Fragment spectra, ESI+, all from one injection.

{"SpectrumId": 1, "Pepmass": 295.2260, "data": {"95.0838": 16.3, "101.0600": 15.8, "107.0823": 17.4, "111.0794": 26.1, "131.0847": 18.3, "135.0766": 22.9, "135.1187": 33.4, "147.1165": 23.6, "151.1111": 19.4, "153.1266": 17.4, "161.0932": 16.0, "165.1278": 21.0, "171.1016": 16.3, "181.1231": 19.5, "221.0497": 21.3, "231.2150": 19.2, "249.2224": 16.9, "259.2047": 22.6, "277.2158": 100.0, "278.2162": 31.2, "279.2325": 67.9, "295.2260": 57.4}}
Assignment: Ion formula C18H31O3+; adduct and structure open. Retention 5.6 min.

{"SpectrumId": 2, "Pepmass": 272.2586, "data": {"93.0695": [1.5, "C7H9+"], "104.0703": [11.5, "C4H10NO2+"], "155.1115": 1.2, "183.1760": 2.3, "235.0784": 1.3, "240.2319": [37.0, "C15H30NO+ loss of CH4O"], "241.2349": 6.2, "253.1862": 2.0, "254.2479": [7.0, "C16H32NO+ loss of H2O"], "255.2081": 1.6, "255.2503": 2.1, "272.2592": [100.0, "C16H34NO2+ (precursor)"]}}
Assignment: C16H34NO2+; most likely C16H33NO2 as [M+H]+. No structure assigned. Retention 5.3 min.

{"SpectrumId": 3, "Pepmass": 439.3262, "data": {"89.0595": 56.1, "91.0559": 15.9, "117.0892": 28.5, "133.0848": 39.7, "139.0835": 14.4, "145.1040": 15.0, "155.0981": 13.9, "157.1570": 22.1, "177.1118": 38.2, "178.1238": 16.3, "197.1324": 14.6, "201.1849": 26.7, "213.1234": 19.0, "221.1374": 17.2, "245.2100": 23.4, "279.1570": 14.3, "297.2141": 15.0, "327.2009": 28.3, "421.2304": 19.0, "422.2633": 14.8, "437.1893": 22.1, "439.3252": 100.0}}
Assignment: Ion formula C22H47O8+; adduct and structure open. This scan alone may not settle the call. Retention 5.6 min.

{"SpectrumId": 4, "Pepmass": 263.2218, "data": {"89.0597": 46.8, "90.0616": 5.3, "91.0531": 3.6, "99.0805": 3.9, "107.0689": 5.1, "111.1163": [4.5, "C8H15+"], "113.1311": 11.7, "119.0846": [4.0, "C9H11+"], "133.0852": 43.5, "134.0892": 7.4, "151.0961": [100.0, "C6H15O4+"], "152.0988": 10.0, "157.1562": 7.1, "170.1887": 3.5, "199.1558": 3.5, "201.1852": [5.1, "C12H25O2+ loss of C2H6O2"], "226.2523": 74.3, "227.2542": 15.1, "228.2547": 4.1, "263.2217": [67.2, "C14H31O4+ (precursor)"]}}
Assignment: C14H31O4+; most likely C14H30O4 as [M+H]+. No structure assigned. This scan alone may not settle the call. Retention 5.4 min.
Chance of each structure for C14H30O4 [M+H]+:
  2-[2-(2-octoxyethoxy)ethoxy]ethanol, CCCCCCCCOCCOCCOCCO, p=31%
  2-[2-[2-(2-ethylhexoxy)ethoxy]ethoxy]ethanol, CCCCC(CC)COCCOCCOCCO, p=3%
  other, p=66%

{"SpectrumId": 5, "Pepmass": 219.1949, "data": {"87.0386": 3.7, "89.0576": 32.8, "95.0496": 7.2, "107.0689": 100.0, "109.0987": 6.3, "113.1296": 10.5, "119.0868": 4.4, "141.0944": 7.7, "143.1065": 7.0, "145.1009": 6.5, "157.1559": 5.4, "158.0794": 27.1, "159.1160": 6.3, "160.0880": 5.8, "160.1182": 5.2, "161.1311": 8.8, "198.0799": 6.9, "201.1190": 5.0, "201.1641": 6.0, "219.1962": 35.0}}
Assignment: Ion formula C12H27O3+; adduct and structure open. This scan alone may not settle the call. Retention 5.3 min.

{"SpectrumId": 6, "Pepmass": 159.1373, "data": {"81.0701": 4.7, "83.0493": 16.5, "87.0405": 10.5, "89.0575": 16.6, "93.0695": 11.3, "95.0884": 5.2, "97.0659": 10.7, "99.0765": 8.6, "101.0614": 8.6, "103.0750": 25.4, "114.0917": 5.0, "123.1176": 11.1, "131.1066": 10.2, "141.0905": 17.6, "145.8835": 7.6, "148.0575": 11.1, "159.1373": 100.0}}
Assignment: Tentative composition C9H19O2+. This scan alone may not settle the call. Retention 5.3 min.

{"SpectrumId": 7, "Pepmass": 355.2141, "data": {"89.0596": [8.0, "C4H9O2+"], "91.0534": 3.4, "107.0701": [100.0, "C4H11O3+"], "108.0727": 5.5, "127.0727": 3.7, "169.1208": 5.9, "185.0269": 6.5, "187.0280": [16.4, "C4H11O6S+"], "275.2567": [13.3, "C16H35O3+ loss of SO3"], "313.1840": 29.2, "314.1829": 5.5, "331.1923": 31.2, "332.1950": 5.9}}
Assignment: Tentatively 2-(2-dodecoxyethoxy)ethyl hydrogen sulfate, CCCCCCCCCCCCOCCOCCOS(=O)(=O)O or a related isomer (C16H34O6S, [M+H]+). Class: Organic sulfuric acids and derivatives. Retention 5.7 min.
Chance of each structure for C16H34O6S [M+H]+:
  2-(2-dodecoxyethoxy)ethyl hydrogen sulfate, CCCCCCCCCCCCOCCOCCOS(=O)(=O)O, p=53%
  other, p=47%

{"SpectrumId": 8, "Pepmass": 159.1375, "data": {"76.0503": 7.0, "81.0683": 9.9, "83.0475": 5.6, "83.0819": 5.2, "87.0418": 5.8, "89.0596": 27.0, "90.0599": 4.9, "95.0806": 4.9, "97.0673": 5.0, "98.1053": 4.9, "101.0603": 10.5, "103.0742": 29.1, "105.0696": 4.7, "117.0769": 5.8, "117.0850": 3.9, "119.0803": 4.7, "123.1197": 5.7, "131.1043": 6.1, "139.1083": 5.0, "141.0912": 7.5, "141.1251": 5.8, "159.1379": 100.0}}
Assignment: C9H19O2+; most likely C9H18O2 as [M+H]+. No structure assigned. Retention 5.4 min.

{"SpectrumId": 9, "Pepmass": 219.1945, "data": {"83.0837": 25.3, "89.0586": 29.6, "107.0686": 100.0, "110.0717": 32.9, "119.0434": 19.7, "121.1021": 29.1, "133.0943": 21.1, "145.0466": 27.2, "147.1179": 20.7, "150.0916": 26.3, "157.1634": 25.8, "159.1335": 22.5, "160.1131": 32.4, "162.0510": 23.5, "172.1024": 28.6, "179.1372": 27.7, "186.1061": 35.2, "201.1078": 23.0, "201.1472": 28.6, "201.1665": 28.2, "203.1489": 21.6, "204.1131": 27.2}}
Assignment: Ion formula C12H27O3+; adduct and structure open. This scan alone may not settle the call. Much of the strong signal is not assigned to this ion. Retention 5.4 min.

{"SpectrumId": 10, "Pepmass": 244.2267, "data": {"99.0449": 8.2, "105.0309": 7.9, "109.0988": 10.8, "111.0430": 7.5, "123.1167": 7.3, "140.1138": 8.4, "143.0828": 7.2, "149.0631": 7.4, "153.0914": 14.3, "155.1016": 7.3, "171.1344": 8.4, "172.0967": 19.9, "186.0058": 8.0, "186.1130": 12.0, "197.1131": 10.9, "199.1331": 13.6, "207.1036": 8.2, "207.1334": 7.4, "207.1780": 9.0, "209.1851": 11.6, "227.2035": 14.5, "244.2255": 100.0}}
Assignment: Ion formula C14H30NO2+; adduct and structure open. This scan alone may not settle the call. Retention 5.6 min.

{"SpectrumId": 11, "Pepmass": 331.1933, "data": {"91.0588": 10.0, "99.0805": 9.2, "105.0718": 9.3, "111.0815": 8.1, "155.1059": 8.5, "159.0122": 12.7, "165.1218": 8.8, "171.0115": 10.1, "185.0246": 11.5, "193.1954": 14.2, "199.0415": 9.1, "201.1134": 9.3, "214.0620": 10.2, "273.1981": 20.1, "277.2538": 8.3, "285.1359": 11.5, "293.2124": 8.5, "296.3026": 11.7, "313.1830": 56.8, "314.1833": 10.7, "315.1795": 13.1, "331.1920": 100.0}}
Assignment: Losses from the precursor: H2O to 313.1830. Low-mass fragments fit 111.0815 C7H11O+. No formula scored well. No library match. Retention 5.7 min.

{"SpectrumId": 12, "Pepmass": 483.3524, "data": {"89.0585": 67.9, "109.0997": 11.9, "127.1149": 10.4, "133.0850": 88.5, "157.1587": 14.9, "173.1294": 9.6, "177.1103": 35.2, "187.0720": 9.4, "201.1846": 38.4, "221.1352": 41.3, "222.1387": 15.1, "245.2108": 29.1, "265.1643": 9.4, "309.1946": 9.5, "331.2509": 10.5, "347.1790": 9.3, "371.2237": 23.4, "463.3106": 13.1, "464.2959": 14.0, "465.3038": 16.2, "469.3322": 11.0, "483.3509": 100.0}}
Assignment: Tentative composition C24H51O9+. This scan alone may not settle the call. Retention 5.6 min.

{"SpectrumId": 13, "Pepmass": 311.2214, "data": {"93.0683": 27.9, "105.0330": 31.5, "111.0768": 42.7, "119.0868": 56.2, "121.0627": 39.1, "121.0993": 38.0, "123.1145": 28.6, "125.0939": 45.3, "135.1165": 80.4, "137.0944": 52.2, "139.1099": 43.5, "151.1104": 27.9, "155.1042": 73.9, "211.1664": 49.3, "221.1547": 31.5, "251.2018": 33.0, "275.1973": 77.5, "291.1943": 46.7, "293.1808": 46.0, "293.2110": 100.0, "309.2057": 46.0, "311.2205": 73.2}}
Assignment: Tentative composition C18H31O4+. Retention 5.3 min.

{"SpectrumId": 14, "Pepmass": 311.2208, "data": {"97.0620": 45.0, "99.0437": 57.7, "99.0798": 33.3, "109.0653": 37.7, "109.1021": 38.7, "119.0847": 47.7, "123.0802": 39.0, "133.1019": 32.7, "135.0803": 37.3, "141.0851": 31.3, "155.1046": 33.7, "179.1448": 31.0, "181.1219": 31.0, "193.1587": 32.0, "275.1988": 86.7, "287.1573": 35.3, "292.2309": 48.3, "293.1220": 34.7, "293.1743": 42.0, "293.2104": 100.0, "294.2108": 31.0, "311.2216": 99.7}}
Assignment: Tentative composition C18H31O4+. Retention 5.3 min.

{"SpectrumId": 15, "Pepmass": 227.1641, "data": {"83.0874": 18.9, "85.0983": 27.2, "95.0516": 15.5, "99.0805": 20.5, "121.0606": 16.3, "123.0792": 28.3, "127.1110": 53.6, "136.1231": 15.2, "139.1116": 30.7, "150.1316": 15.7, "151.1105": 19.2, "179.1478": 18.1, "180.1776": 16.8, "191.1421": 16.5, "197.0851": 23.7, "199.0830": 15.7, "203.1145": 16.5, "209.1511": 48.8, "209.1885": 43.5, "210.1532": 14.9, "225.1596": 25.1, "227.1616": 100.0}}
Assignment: Losses from the precursor: 2 H2O to 191.1421. No formula scored well. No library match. Retention 5.3 min.

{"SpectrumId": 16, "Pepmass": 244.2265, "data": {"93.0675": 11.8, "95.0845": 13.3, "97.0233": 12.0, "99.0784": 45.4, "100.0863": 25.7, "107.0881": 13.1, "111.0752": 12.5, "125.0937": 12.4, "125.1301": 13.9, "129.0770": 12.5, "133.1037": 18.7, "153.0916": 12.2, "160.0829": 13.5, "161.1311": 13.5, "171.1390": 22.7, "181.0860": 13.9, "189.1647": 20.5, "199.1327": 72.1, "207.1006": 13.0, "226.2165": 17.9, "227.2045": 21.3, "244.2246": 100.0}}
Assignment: Losses from the precursor: H2O to 226.2165. Low-mass fragments fit 171.1390 C10H19O2+. No formula scored well. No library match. Retention 5.6 min.

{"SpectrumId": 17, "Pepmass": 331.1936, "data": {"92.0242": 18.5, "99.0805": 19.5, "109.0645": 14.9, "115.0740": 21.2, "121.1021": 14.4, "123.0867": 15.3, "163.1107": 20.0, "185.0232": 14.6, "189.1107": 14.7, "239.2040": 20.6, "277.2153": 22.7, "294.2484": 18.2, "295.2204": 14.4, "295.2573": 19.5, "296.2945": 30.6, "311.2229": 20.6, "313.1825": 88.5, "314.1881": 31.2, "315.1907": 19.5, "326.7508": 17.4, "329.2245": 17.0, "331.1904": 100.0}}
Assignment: Losses from the precursor: H2O to 313.1825. Low-mass fragments fit 121.1021 C9H13+. No formula scored well. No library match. Retention 5.6 min.

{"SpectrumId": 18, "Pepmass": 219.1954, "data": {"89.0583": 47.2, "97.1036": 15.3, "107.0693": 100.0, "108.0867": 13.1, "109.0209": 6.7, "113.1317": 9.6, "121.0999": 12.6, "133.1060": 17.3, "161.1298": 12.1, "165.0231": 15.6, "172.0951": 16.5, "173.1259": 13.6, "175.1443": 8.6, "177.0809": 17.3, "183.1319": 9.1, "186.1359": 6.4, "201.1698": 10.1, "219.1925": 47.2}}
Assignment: Tentative composition C12H27O3+. Retention 5.4 min.

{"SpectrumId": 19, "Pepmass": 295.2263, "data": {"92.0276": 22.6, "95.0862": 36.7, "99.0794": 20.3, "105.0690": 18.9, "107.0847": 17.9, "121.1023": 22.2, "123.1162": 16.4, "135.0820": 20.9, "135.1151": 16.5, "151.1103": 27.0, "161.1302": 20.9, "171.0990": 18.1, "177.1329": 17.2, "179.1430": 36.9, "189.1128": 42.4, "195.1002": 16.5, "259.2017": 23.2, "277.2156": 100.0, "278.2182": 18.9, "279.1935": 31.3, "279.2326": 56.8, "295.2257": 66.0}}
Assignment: Ion formula C18H31O3+; adduct and structure open. This scan alone may not settle the call. Retention 5.6 min.

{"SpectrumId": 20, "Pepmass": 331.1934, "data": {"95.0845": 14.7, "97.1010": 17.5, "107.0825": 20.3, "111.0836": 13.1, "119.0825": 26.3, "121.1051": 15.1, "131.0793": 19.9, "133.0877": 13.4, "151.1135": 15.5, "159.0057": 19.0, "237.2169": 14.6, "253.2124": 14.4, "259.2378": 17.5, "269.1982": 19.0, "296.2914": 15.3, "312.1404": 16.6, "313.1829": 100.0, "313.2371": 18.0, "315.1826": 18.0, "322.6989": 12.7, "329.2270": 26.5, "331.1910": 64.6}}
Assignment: Losses from the precursor: H2O to 313.1829. Low-mass fragments fit 97.1010 C7H13+. No formula scored well. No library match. Retention 5.6 min.

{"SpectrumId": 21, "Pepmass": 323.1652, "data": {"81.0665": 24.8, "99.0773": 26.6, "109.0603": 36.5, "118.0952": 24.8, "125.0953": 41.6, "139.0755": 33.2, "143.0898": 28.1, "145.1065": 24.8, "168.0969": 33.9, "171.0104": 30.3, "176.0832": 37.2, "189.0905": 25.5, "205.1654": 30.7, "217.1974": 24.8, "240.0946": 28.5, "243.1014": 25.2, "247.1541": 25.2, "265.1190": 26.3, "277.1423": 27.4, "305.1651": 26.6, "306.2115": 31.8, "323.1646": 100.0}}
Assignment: Ion formula C21H23O3+; adduct and structure open. This scan alone may not settle the call. Much of the strong signal is not assigned to this ion. Retention 5.7 min.

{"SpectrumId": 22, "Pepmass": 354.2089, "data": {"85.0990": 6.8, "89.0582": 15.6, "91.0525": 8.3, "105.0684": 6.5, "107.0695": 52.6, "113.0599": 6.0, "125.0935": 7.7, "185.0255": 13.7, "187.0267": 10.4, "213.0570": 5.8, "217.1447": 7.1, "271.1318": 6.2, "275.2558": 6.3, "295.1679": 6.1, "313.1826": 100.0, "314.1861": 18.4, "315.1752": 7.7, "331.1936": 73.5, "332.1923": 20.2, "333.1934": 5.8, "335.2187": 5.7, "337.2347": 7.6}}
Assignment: Tentative composition C22H28NO3+. This scan alone may not settle the call. Retention 5.7 min.

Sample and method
Listed for the study as a whole: Homo sapiens, environmental samples
MS platform: maXis
Preparation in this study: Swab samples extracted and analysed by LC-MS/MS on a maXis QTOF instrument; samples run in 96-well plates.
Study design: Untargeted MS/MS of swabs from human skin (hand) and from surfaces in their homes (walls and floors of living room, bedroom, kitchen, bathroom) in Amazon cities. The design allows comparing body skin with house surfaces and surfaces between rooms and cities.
Material: house floor surface
Study: Amazon skin and environmental samples
Tags: Amazon, skin, environment
